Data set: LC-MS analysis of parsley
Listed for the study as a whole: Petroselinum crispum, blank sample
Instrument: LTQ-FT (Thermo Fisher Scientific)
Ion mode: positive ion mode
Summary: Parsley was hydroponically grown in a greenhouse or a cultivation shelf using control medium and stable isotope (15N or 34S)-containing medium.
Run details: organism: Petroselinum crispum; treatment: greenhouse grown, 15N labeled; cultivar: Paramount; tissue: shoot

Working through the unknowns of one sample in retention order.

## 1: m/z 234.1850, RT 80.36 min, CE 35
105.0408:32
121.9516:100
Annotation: Tentative composition C15H24NO+. This scan alone may not settle the call. Much of the strong signal is not assigned to this ion.

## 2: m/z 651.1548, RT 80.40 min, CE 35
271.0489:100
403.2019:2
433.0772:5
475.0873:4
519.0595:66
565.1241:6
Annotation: The ion is C29H31O17+. This scan alone may not settle the call. Much of the strong signal is not assigned to this ion.

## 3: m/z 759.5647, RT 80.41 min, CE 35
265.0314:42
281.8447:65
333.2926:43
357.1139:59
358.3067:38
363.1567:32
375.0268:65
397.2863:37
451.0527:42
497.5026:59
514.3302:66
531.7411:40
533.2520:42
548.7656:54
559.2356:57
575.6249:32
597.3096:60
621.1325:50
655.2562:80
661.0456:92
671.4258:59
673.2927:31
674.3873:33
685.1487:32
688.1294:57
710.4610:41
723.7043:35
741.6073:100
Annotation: Tentative composition C41H80N2O8P+. Much of the strong signal is not assigned to this ion.

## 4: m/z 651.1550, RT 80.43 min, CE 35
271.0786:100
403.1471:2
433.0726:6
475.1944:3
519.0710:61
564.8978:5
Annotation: The ion is C29H31O17+. This scan alone may not settle the call.

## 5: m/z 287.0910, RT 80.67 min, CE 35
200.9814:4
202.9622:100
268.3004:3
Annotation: Tentative composition C16H15O5+. This scan alone may not settle the call. Much of the strong signal is not assigned to this ion.

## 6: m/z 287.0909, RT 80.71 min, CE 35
200.9529:3
203.0331:100 C11H7O4+ (C5H8O lost)
Annotation: Tentative composition C16H15O5+. (p = 0.89).
Candidates for C16H14O5 [M+H]+, with the chance of each: Oxypeucedanin, CC1(C)OC1COc1c2ccoc2cc2oc(=O)ccc12 (26%) | Pabulenol, C=C(C)C(O)COc1c2ccoc2cc2oc(=O)ccc12 (5%) | other (69%)

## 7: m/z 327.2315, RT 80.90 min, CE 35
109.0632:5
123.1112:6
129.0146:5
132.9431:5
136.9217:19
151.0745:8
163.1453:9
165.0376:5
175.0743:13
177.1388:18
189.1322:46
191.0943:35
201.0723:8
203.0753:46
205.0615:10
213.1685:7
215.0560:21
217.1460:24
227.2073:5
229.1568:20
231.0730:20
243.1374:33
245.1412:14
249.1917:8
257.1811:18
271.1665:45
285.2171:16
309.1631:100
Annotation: Tentative composition C22H31O2+. This scan alone may not settle the call. Much of the strong signal is not assigned to this ion.

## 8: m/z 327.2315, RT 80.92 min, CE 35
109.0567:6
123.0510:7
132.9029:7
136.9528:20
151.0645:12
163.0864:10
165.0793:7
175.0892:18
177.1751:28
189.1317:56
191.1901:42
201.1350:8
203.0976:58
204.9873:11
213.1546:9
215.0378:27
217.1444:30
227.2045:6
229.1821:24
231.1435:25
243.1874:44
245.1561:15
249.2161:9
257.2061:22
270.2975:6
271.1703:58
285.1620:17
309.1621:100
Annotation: Tentative composition C22H31O2+. This scan alone may not settle the call. Much of the strong signal is not assigned to this ion.

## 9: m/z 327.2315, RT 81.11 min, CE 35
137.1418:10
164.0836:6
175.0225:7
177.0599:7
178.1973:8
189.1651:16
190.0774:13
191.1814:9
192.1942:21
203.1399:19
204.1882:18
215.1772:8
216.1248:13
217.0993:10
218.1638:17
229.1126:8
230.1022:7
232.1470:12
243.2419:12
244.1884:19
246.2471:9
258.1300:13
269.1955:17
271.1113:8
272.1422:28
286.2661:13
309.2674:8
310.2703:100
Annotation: Tentative composition C22H31O2+. This scan alone may not settle the call. Much of the strong signal is not assigned to this ion.

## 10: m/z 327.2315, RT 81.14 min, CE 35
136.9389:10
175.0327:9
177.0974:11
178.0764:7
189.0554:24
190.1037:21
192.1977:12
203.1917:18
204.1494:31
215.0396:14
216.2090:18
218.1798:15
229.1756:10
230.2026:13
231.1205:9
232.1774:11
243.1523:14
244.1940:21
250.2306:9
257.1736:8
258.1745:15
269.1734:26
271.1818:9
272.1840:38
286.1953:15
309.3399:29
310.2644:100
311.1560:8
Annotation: Tentative composition C22H31O2+. This scan alone may not settle the call. Much of the strong signal is not assigned to this ion.

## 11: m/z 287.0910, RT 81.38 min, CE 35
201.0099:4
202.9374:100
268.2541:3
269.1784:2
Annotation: The ion is C16H15O5+. This scan alone may not settle the call. Much of the strong signal is not assigned to this ion.

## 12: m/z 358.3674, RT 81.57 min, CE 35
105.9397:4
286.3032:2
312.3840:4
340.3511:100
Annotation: Tentative composition C22H48NO2+. Much of the strong signal is not assigned to this ion.

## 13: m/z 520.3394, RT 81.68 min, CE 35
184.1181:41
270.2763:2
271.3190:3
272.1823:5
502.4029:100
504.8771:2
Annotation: Tentative composition C26H51NO7P+. This scan alone may not settle the call. Much of the strong signal is not assigned to this ion.

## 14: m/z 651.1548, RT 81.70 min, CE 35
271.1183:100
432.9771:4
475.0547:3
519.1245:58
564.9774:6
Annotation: Ranked ion formulas (unconfirmed): C23H32N4O16P+, score 0.09.

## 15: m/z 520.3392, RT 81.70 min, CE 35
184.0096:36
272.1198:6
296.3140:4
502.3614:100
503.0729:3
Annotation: Tentative composition C26H51NO7P+. This scan alone may not settle the call. Much of the strong signal is not assigned to this ion.

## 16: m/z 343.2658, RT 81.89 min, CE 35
205.0619:2
247.1802:3
307.2627:6 C20H35O2+ (H4S lost)
325.2563:100 C20H37OS+ (H2O lost)
Annotation: Tentative composition C20H39O2S+. (p = 0.64)

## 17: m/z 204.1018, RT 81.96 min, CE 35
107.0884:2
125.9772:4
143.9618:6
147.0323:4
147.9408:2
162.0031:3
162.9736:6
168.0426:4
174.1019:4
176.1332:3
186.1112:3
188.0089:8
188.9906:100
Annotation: The ion is C12H14NO2+. This scan alone may not settle the call. Much of the strong signal is not assigned to this ion.

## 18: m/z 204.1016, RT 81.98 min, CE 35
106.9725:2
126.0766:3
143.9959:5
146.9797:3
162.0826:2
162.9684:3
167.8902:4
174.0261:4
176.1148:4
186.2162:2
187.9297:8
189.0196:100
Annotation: The ion is C12H14NO2+. This scan alone may not settle the call. Much of the strong signal is not assigned to this ion.

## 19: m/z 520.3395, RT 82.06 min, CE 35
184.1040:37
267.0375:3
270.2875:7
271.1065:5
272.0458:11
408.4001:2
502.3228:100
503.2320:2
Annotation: Tentative composition C26H51NO7P+. This scan alone may not settle the call.
